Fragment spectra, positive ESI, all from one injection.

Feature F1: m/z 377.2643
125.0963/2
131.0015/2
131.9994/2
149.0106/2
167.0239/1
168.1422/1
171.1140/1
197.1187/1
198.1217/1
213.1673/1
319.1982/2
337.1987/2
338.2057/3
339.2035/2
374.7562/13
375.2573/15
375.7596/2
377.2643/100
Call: Tentative composition C23H37O4+. A better scan would help confirm this. Observed at 540 s.

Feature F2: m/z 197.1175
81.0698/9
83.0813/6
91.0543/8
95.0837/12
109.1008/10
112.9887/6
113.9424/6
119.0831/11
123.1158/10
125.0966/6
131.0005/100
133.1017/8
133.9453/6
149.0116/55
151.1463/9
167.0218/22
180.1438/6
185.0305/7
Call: Low-mass fragments fit 123.1158 C9H15+, 109.1008 C8H13+, 91.0543 C7H7+, 81.0698 C6H9+. Observed at 542 s.

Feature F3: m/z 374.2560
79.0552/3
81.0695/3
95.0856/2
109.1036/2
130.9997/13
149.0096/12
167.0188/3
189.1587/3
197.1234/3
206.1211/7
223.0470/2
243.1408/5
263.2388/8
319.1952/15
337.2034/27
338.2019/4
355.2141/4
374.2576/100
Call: Low-mass fragments fit 95.0856 C7H11+, 81.0695 C6H9+. Observed at 543 s.

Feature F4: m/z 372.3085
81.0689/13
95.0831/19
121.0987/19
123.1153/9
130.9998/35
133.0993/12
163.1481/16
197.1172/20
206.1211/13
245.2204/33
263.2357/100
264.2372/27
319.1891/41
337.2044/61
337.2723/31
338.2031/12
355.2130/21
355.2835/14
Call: Likely formula C21H38O4 ([M+NH4]+, ion C21H42NO4+). Some main peaks are unassigned, so the spectrum may be mixed. Observed at 550 s.

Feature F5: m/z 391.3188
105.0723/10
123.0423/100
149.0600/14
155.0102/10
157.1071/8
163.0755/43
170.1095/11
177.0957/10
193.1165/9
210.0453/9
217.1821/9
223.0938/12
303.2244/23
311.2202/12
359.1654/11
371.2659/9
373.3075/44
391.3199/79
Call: Tentative composition C25H43O3+. Estimated probability 0.83. Observed at 546 s.
Fragment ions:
391.3199 C25H43O3+ (precursor)
373.3075 C25H41O2+ loss of H2O
123.0423 C7H7O2+

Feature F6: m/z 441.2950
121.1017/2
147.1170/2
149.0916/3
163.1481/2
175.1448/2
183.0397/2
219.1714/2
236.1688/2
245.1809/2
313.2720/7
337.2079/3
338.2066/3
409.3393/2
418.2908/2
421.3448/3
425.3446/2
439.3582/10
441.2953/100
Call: Tentative composition C21H46O7P+. A better scan would help confirm this. Observed at 538 s.

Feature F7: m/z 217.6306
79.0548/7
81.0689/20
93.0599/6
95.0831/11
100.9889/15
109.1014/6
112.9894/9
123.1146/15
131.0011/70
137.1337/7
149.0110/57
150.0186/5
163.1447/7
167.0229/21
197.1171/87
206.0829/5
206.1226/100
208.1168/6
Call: No confident match or formula. Observed at 548 s.

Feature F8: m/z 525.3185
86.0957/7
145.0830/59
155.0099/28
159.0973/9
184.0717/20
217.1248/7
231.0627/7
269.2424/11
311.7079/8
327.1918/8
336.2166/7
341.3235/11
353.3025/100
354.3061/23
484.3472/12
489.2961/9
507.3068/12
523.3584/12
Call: Tentative composition C25H50O9P+. Likely class: Glycerophospholipids. Estimated probability 0.58. Observed at 538 s.
Fragment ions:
507.3068 C25H48O8P+ loss of H2O
489.2961 C25H46O7P+ loss of 2 H2O
353.3025 C22H41O3+
327.1918 C14H32O6P+
231.0627 C13H11O4+
155.0099 C3H8O5P+

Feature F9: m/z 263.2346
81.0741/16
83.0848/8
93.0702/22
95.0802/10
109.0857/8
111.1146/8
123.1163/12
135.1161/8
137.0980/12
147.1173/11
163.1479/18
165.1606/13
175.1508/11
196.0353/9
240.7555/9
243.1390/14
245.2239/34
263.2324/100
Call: Ion formula C18H31O+; adduct and structure open. Observed at 549 s.

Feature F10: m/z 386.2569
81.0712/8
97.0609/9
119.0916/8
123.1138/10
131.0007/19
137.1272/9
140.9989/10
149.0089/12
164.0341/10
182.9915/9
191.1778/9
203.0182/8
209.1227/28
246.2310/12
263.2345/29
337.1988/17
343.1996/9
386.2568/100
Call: Unknown. Observed at 547 s.

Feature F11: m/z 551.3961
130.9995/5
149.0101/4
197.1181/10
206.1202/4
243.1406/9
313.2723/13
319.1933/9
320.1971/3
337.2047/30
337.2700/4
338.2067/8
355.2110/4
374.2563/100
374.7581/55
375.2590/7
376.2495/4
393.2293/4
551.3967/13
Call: Tentative composition C31H56N2O4P+. Another ion of the same compound would help confirm this. Estimated probability 0.59. Observed at 548 s.
Fragment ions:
551.3967 C31H56N2O4P+ (precursor)
393.2293 C21H34N2O3P+
355.2110 C18H32N2O3P+
149.0101 C3H6N2O3P+

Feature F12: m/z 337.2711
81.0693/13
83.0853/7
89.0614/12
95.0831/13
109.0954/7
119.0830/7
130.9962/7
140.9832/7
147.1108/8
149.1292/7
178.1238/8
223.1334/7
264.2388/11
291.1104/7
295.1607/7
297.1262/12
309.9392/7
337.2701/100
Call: Tentative composition C21H37O3+. Observed at 544 s.

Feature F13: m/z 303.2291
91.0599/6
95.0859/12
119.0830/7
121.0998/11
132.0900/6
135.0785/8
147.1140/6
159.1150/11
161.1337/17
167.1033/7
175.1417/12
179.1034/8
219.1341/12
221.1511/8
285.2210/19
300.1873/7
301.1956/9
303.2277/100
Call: Ion formula C20H31O2+; adduct and structure open. A better scan would help confirm this. Observed at 552 s.

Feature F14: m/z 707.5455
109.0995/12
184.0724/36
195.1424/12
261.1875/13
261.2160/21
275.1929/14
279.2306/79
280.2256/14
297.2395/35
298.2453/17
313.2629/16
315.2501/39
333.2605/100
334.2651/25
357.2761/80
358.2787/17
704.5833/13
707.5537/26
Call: No annotation. Observed at 546 s.

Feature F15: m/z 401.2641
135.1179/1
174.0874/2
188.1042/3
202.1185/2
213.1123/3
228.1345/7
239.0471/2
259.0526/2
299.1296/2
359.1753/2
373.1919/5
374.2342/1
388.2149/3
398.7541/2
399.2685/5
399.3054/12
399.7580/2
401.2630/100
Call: Tentative composition C23H38NaO4+. A better scan would help confirm this. Observed at 547 s.

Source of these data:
Organism: Mus musculus
Mass spectrometer: maXis
Preparation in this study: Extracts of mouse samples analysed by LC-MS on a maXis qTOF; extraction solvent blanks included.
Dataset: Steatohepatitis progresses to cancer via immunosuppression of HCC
